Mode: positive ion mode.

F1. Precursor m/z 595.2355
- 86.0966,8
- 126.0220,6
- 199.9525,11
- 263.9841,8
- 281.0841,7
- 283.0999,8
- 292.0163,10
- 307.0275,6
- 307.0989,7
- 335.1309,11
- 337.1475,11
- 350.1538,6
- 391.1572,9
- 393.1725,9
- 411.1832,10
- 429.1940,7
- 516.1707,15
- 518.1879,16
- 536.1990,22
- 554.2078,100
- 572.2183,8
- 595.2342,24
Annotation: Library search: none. No formula scored well. Small ions: 86.0966 C5H12N+. It comes off at 5.8 min.

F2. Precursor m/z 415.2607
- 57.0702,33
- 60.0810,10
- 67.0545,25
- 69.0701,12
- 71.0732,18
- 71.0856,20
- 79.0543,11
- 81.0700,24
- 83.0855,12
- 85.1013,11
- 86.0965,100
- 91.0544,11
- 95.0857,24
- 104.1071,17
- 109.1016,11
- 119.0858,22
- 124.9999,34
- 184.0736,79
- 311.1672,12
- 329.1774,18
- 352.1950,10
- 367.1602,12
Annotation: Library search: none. No formula scored well. Small ions: 119.0858 C9H11+, 109.1016 C8H13+, 104.1071 C5H14NO+, 95.0857 C7H11+, 91.0544 C7H7+, 86.0965 C5H12N+, 85.1013 C6H13+, 83.0855 C6H11+, 81.0700 C6H9+, 79.0543 C6H7+, 71.0856 C5H11+, 69.0701 C5H9+, 67.0545 C5H7+, 60.0810 C3H10N+, 57.0702 C4H9+. Commonly read as 104.1071 (choline), though other structures fit. It comes off at 5.9 min.

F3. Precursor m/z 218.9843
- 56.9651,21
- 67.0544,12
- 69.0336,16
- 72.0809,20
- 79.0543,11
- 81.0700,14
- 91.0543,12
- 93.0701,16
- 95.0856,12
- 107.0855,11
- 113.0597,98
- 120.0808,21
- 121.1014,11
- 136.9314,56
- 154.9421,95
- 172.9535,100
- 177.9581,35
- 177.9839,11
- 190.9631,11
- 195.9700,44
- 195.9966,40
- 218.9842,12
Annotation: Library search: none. No formula scored well. It comes off at 6.0 min.

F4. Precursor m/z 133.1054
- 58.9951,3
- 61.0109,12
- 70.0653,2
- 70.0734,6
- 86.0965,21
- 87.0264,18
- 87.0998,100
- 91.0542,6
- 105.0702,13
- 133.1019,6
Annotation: Tentative composition C6H14NO2+. What was isolated is the M+1 isotope of that ion. It comes off at 6.1 min.

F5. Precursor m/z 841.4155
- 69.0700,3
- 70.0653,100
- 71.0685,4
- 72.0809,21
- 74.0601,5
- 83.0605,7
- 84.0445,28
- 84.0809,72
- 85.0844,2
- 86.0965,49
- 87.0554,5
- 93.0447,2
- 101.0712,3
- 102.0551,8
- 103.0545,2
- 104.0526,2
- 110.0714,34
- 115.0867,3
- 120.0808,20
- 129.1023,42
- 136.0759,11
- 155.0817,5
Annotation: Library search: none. No formula scored well. Small ions: 136.0759 C8H10NO+, 129.1023 C6H13N2O+, 120.0808 C8H10N+, 110.0714 C5H8N3+, 102.0551 C4H8NO2+, 86.0965 C5H12N+, 84.0809 C5H10N+, 84.0445 C4H6NO+, 83.0605 C4H7N2+, 72.0809 C4H10N+, 70.0653 C4H8N+. Commonly read as 120.0808 (phenylalanine immonium), 110.0714 (histidine immonium), 86.0965 (leucine or isoleucine immonium), though other structures fit. It comes off at 6.1 min.

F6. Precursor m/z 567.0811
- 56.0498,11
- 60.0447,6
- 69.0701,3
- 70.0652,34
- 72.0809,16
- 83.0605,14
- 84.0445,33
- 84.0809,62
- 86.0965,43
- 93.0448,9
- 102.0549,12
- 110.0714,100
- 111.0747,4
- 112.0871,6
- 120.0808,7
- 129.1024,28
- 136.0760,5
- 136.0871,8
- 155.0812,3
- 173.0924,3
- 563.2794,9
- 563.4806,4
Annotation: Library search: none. No formula scored well. Small ions: 136.0871 C7H10N3+, 136.0760 C8H10NO+, 129.1024 C6H13N2O+, 120.0808 C8H10N+, 112.0871 C5H10N3+, 110.0714 C5H8N3+, 102.0549 C4H8NO2+, 93.0448 C5H5N2+, 86.0965 C5H12N+, 84.0809 C5H10N+, 84.0445 C4H6NO+, 83.0605 C4H7N2+, 72.0809 C4H10N+, 70.0652 C4H8N+, 60.0447 C2H6NO+, 56.0498 C3H6N+. Commonly read as 110.0714 (histidine immonium), 86.0965 (leucine or isoleucine immonium), 84.0809 (lysine or pipecolate immonium), though other structures fit. It comes off at 6.2 min.

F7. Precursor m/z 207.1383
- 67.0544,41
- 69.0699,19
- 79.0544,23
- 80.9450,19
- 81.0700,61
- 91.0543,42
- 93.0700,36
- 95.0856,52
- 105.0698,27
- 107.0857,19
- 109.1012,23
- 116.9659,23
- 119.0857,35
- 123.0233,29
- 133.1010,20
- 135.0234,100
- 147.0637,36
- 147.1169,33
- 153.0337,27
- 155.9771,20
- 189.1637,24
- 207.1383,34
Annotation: Composition C13H19O2+; not identified further. It comes off at 7.0 min.
Peak formulas, by exact mass: 67.0544 C5H7+; 69.0699 C5H9+; 79.0544 C6H7+; 81.0700 C6H9+; 91.0543 C7H7+; 93.0700 C7H9+; 95.0856 C7H11+; 105.0698 C8H9+; 107.0857 C8H11+; 109.1012 C8H13+ (C5H6O2 lost); 119.0857 C9H11+ (C4H8O2 lost); 133.1010 C10H13+ (C3H6O2 lost); 147.1169 C11H15+ (C2H4O2 lost); 207.1383 precursor

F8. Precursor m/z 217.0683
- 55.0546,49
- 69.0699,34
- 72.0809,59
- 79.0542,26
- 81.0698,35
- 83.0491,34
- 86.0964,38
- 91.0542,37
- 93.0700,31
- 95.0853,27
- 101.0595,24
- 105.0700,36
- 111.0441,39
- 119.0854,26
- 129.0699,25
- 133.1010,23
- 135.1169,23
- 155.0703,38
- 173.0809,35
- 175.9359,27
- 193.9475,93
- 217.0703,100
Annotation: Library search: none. No formula scored well. Small ions: 129.0699 C10H9+, 119.0854 C9H11+, 105.0700 C8H9+, 101.0595 C5H9O2+, 93.0700 C7H9+, 91.0542 C7H7+, 79.0542 C6H7+, 55.0546 C4H7+. Commonly read as 91.0542 (benzyl or tropylium), though other structures fit. It comes off at 7.1 min.

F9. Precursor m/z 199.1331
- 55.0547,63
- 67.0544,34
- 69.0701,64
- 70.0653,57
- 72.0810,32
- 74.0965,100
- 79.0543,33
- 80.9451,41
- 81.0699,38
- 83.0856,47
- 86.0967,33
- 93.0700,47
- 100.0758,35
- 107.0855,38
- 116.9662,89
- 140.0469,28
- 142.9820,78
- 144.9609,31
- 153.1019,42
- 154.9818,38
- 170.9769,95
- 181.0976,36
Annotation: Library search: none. No formula scored well. Small ions: 107.0855 C8H11+, 93.0700 C7H9+, 83.0856 C6H11+, 81.0699 C6H9+, 79.0543 C6H7+, 74.0965 C4H12N+, 69.0701 C5H9+, 67.0544 C5H7+, 55.0547 C4H7+. It comes off at 7.5 min.

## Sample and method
Organism or sample type: Mus musculus
MS platform: Q Exactive
Sample: health: healthy; time: 12 days post infection; treatment: uninfected control; material: large intestine tissue; setting: 2.5 cm from anus; method: reverse phase C8, positive ESI, Q Exactive Plus, ddMS2
Title: Mice GIMap Large-Intestine Positive
Repository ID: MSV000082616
